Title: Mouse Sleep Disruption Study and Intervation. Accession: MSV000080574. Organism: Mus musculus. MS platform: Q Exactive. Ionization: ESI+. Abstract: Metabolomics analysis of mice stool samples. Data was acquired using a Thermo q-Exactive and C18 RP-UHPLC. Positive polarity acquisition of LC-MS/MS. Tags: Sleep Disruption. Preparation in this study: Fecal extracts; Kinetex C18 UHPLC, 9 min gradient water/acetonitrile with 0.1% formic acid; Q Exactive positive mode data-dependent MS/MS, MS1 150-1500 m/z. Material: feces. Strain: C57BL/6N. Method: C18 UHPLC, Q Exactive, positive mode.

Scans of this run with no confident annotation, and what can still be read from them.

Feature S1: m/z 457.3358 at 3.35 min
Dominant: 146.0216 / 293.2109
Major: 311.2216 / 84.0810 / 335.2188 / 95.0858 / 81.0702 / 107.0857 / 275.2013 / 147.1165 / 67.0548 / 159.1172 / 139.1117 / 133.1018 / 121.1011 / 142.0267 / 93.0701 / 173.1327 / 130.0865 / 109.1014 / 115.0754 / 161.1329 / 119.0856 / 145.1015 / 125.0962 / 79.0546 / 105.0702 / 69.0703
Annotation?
By mass alone: 173.1327 C13H17+, 161.1329 C12H17+, 159.1172 C12H15+, 147.1165 C11H15+, 145.1015 C11H13+, 130.0865 C6H12NO2+, 119.0856 C9H11+, 109.1014 C8H13+, 107.0857 C8H11+, 105.0702 C8H9+, 95.0858 C7H11+, 93.0701 C7H9+, 84.0810 C5H10N+, 81.0702 C6H9+, 79.0546 C6H7+, 69.0703 C5H9+, 67.0548 C5H7+. Commonly read as 84.0810 (lysine or pipecolate immonium), though other structures fit. No formula scored well. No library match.

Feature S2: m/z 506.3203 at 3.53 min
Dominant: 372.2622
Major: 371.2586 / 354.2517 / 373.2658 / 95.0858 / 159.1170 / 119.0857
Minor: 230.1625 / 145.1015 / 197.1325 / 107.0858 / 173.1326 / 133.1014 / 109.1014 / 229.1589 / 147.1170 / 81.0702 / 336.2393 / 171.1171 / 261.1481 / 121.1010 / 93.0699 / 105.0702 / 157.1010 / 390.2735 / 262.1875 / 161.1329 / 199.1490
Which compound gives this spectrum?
Likely formula C29H44O7 ([M+H]+, ion C29H45O7+). The selected precursor is its M+1 isotope peak.

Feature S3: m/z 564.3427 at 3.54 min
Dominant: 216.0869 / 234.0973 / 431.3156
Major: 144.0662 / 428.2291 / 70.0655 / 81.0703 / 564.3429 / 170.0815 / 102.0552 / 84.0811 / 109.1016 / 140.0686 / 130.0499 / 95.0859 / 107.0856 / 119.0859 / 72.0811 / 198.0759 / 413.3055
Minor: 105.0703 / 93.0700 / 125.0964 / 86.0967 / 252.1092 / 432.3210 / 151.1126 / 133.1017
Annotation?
By mass alone: 170.0815 C8H12NO3+, 151.1126 C10H15O+, 144.0662 C6H10NO3+, 130.0499 C5H8NO3+, 125.0964 C8H13O+, 119.0859 C9H11+, 109.1016 C8H13+, 107.0856 C8H11+, 105.0703 C8H9+, 102.0552 C4H8NO2+, 95.0859 C7H11+, 93.0700 C7H9+, 86.0967 C5H12N+, 84.0811 C5H10N+, 81.0703 C6H9+, 72.0811 C4H10N+, 70.0655 C4H8N+. Commonly read as 84.0811 (lysine or pipecolate immonium), 70.0655 (proline immonium), though other structures fit. No formula scored well. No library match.

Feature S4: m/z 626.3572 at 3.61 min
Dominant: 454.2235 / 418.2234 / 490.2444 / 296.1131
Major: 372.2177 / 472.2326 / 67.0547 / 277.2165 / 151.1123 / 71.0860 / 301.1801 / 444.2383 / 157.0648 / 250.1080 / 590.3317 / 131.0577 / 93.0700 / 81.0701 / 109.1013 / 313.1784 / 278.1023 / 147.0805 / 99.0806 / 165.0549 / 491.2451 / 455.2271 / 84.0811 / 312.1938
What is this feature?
By mass alone: 151.1123 C10H15O+, 109.1013 C8H13+, 93.0700 C7H9+, 84.0811 C5H10N+, 81.0701 C6H9+, 71.0860 C5H11+, 67.0547 C5H7+. Commonly read as 84.0811 (lysine or pipecolate immonium), though other structures fit. No formula scored well. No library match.

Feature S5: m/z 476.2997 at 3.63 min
Dominant: 151.1119 [C10H15O+] / 95.0857 [C7H11+] / 81.0701 [C6H9+] / 163.1118 [C11H15O+] / 109.1014 [C8H13+] / 161.1329 [C12H17+] / 133.1015 / 99.0805 [C6H11O+] / 121.1011
Major: 71.0859 [C5H11+] / 476.3036 [precursor] / 107.0856 [C8H11+] / 457.3109 / 145.1019 [C11H13+] / 277.2159 [C18H29O2+] / 182.0814 [C9H12NO3+] / 84.0810 [C5H10N+] / 119.0858 [C9H11+] / 179.1431 [C12H19O+] / 93.0699 [C7H9+] / 159.1167 [C12H15+] / 135.1169 [C10H15+] / 97.0649 [C6H9O+] / 412.2864 [C26H38NO3+] / 105.0700 [C8H9+] / 149.1327 [C11H17+] / 147.1167 [C11H15+] / 125.0963 [C8H13O+]
What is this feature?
Tentative composition C27H42NO6+.

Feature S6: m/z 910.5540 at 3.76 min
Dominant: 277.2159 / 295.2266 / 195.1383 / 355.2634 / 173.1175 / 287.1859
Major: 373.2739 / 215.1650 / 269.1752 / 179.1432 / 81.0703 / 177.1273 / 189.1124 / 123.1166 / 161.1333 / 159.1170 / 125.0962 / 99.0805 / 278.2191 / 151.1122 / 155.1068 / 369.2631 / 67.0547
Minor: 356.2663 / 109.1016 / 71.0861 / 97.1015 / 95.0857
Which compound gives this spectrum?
By mass alone: 161.1333 C12H17+, 159.1170 C12H15+, 151.1122 C10H15O+, 123.1166 C9H15+, 109.1016 C8H13+, 97.1015 C7H13+, 95.0857 C7H11+, 81.0703 C6H9+, 71.0861 C5H11+, 67.0547 C5H7+. No formula scored well. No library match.

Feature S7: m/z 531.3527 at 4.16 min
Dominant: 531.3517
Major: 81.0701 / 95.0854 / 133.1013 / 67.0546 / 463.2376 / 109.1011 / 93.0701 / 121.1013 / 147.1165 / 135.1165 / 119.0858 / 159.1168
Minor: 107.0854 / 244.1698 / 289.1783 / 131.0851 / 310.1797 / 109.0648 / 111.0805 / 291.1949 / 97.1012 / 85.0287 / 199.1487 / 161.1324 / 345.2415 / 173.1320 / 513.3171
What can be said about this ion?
By mass alone: 173.1320 C13H17+, 161.1324 C12H17+, 159.1168 C12H15+, 147.1165 C11H15+, 135.1165 C10H15+, 131.0851 C10H11+, 119.0858 C9H11+, 109.1011 C8H13+, 107.0854 C8H11+, 97.1012 C7H13+, 95.0854 C7H11+, 93.0701 C7H9+, 85.0287 C4H5O2+, 81.0701 C6H9+, 67.0546 C5H7+. No formula scored well. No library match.

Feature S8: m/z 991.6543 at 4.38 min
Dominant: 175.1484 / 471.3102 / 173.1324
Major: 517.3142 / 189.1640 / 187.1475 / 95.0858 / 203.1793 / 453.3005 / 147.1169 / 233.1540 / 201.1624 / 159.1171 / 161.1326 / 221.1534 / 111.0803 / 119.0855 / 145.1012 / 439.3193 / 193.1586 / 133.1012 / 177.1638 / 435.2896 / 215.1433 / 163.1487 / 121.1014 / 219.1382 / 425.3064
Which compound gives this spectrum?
By mass alone: 173.1324 C13H17+, 163.1487 C12H19+, 161.1326 C12H17+, 159.1171 C12H15+, 147.1169 C11H15+, 145.1012 C11H13+, 119.0855 C9H11+, 95.0858 C7H11+. No formula scored well. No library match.

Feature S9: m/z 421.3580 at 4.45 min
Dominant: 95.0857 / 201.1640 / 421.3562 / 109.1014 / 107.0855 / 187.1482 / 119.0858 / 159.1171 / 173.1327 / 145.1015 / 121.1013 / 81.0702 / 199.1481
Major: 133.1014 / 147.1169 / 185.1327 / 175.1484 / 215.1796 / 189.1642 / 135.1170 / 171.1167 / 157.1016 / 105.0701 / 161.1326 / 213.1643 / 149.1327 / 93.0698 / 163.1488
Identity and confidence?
By mass alone: 173.1327 C13H17+, 171.1167 C13H15+, 163.1488 C12H19+, 161.1326 C12H17+, 159.1171 C12H15+, 157.1016 C12H13+, 149.1327 C11H17+, 147.1169 C11H15+, 145.1015 C11H13+, 135.1170 C10H15+, 119.0858 C9H11+, 109.1014 C8H13+, 107.0855 C8H11+, 105.0701 C8H9+, 95.0857 C7H11+, 93.0698 C7H9+, 81.0702 C6H9+. No formula scored well. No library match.

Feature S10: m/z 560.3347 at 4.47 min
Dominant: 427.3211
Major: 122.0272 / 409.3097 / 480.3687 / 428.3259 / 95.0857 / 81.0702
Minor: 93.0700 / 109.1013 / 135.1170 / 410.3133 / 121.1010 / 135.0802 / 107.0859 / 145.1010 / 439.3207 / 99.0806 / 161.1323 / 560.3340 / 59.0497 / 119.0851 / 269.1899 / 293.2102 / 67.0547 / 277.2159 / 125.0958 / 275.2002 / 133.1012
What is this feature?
Mass differences fit HPO3 to 480.3687. Formula candidates: C28H51NO8P+, score 0.58. Top candidate: [M+H]+ of C28H50NO8P. Assuming C28H51NO8P+: fragments: 480.3687 C28H50NO5+, 439.3207 C22H48O6P+, 409.3097 C21H46O5P+, 293.2102 C18H29O3+, 277.2159 C18H29O2+, 275.2002 C18H27O2+, 269.1899 C19H25O+, 161.1323 C12H17+, 145.1010 C11H13+, 135.1170 C10H15+, 135.0802 C9H11O+, 125.0958 C8H13O+, 119.0851 C9H11+, 109.1013 C8H13+, 107.0859 C8H11+, 99.0806 C6H11O+, 95.0857 C7H11+, 93.0700 C7H9+, 81.0702 C6H9+, 67.0547 C5H7+, 59.0497 C3H7O+. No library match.

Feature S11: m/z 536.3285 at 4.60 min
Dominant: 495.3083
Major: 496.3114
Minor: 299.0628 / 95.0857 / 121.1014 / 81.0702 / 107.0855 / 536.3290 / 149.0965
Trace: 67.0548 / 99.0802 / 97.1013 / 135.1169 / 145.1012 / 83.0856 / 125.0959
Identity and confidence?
By mass alone: 149.0965 C10H13O+, 107.0855 C8H11+, 95.0857 C7H11+, 81.0702 C6H9+. No formula scored well. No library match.

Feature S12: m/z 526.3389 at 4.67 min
Dominant: 355.2638
Major: 356.2653 / 109.1013 [C8H13+] / 95.0857 [C7H11+] / 107.0858 [C8H11+] / 149.0963 [C10H13O+] / 81.0702 [C6H9+] / 93.0701 [C7H9+] / 133.1015 / 293.2116 [C18H29O3+] / 67.0548 [C5H7+] / 119.0858 [C9H11+] / 140.0685
Minor: 135.1171 [C10H15+] / 142.0265 / 97.1013 [C7H13+] / 121.1014 / 145.1013 [C11H13+] / 69.0703 [C5H9+] / 447.3461 / 161.1332 [C12H17+] / 121.0644 [C8H9O+] / 105.0697 [C8H9+] / 307.0591 / 99.0806 [C6H11O+] / 123.1165 [C9H15+] / 147.1175 [C11H15+] / 213.1635 [C16H21+]
What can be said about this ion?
Likely formula C28H44O8 ([M+NH4]+, ion C28H48NO8+).
Structure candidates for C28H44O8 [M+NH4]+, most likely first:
  CA Succinoyl AP1 5, CC(CCC(=O)O)C1CCC2C3C(O)CC4CC(OC(=O)CCC(=O)O)CCC4(C)C3CC(O)C12C 0.14
  none of these 0.86

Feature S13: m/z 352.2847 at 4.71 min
Dominant: 299.2367 [C21H31O+] / 270.1376 / 317.2476 [C21H33O2+] / 239.1377
Major: 279.1430 / 261.1324 / 281.2265 [C21H29+] / 121.1014 / 352.2851 [precursor] / 300.2401 / 248.1429 / 257.1479 / 95.0857 [C7H11+] / 320.1700 / 318.2507 / 151.1120 [C10H15O+] / 109.1014 [C8H13+] / 288.1473 / 159.1172 [C12H15+] / 85.0648 [C5H9O+]
Minor: 107.0857 [C8H11+] / 147.1174 [C11H15+] / 81.0702 [C6H9+] / 230.1336 / 133.1010 / 309.1626 / 93.0701 [C7H9+] / 320.6715
What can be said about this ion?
Likely formula C21H34O3 ([M+NH4]+, ion C21H38NO3+).
Structure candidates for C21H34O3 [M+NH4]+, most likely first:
  CC(=O)C1CCC2C3CC(O)C4CC(O)CCC4(C)C3CCC12C 0.27
  5alpha-pregnan-3alpha,11beta-diol-20-one, CC(=O)C1CCC2C3CCC4CC(O)CCC4(C)C3C(O)CC12C 0.20
  3alpha,12alpha-Dihydroxy-5beta-pregnan-20-one, CC(=O)C1CCC2C3CCC4CC(O)CCC4(C)C3CC(O)C12C 0.10
  CC(=O)C1CCC2C3CCC4CC(O)(O)CCC4(C)C3CCC12C 0.06
  3beta,14beta-dihydroxy-5beta-pregnane-20-one, CC(=O)C1CCC2(O)C3CCC4CC(O)CCC4(C)C3CCC12C 0.05
  none of these 0.32

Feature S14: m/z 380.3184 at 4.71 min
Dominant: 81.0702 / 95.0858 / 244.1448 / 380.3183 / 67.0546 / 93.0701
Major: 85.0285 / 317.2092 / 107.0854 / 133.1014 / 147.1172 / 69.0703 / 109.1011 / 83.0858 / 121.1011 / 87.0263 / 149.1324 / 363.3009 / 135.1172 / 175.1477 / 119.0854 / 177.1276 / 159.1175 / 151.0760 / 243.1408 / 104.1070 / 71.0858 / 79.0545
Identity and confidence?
By mass alone: 159.1175 C12H15+, 149.1324 C11H17+, 147.1172 C11H15+, 135.1172 C10H15+, 119.0854 C9H11+, 109.1011 C8H13+, 107.0854 C8H11+, 104.1070 C5H14NO+, 95.0858 C7H11+, 93.0701 C7H9+, 85.0285 C4H5O2+, 83.0858 C6H11+, 81.0702 C6H9+, 79.0545 C6H7+, 71.0858 C5H11+, 69.0703 C5H9+, 67.0546 C5H7+. Commonly read as 104.1070 (choline), though other structures fit. No formula scored well. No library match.

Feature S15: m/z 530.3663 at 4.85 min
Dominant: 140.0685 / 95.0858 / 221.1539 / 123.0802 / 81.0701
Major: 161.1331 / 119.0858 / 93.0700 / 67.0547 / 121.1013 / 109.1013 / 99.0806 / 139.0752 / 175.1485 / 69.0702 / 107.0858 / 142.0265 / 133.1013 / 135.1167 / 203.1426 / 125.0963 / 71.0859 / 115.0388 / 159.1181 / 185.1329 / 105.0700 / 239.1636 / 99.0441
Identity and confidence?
By mass alone: 161.1331 C12H17+, 135.1167 C10H15+, 125.0963 C8H13O+, 119.0858 C9H11+, 115.0388 C5H7O3+, 109.1013 C8H13+, 107.0858 C8H11+, 105.0700 C8H9+, 95.0858 C7H11+, 93.0700 C7H9+, 81.0701 C6H9+, 71.0859 C5H11+, 69.0702 C5H9+, 67.0547 C5H7+. Formula candidates: C26H53NNaO8+, score 0.16. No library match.

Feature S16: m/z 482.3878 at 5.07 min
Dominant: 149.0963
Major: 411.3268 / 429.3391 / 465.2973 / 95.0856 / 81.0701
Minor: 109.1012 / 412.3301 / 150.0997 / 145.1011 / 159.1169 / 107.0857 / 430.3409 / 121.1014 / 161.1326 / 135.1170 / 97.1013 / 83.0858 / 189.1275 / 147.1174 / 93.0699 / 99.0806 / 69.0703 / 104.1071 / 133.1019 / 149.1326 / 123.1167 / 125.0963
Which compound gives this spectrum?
By mass alone: 161.1326 C12H17+, 159.1169 C12H15+, 149.1326 C11H17+, 147.1174 C11H15+, 145.1011 C11H13+, 135.1170 C10H15+, 123.1167 C9H15+, 109.1012 C8H13+, 107.0857 C8H11+, 104.1071 C5H14NO+, 97.1013 C7H13+, 95.0856 C7H11+, 93.0699 C7H9+, 83.0858 C6H11+, 81.0701 C6H9+, 69.0703 C5H9+. No formula scored well. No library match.

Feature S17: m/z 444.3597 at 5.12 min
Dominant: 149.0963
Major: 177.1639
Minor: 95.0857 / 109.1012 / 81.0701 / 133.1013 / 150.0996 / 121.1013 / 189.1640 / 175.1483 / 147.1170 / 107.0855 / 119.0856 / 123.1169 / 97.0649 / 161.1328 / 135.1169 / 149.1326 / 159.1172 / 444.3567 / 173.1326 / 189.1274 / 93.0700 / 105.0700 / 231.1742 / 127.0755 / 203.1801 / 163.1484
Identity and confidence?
By mass alone: 173.1326 C13H17+, 161.1328 C12H17+, 159.1172 C12H15+, 149.1326 C11H17+, 147.1170 C11H15+, 135.1169 C10H15+, 123.1169 C9H15+, 119.0856 C9H11+, 109.1012 C8H13+, 107.0855 C8H11+, 105.0700 C8H9+, 95.0857 C7H11+, 93.0700 C7H9+, 81.0701 C6H9+. Formula candidates: C25H51NO3P+, score 0.10. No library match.

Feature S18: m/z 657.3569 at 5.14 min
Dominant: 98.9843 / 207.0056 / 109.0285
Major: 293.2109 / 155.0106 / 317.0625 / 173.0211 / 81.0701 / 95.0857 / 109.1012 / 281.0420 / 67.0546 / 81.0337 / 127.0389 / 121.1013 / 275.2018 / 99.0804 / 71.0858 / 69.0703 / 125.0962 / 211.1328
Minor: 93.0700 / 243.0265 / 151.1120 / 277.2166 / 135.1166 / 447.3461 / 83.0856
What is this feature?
By mass alone: 151.1120 C10H15O+, 135.1166 C10H15+, 109.1012 C8H13+, 95.0857 C7H11+, 93.0700 C7H9+, 83.0856 C6H11+, 81.0701 C6H9+, 81.0337 C5H5O+, 71.0858 C5H11+, 69.0703 C5H9+, 67.0546 C5H7+. No formula scored well. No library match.
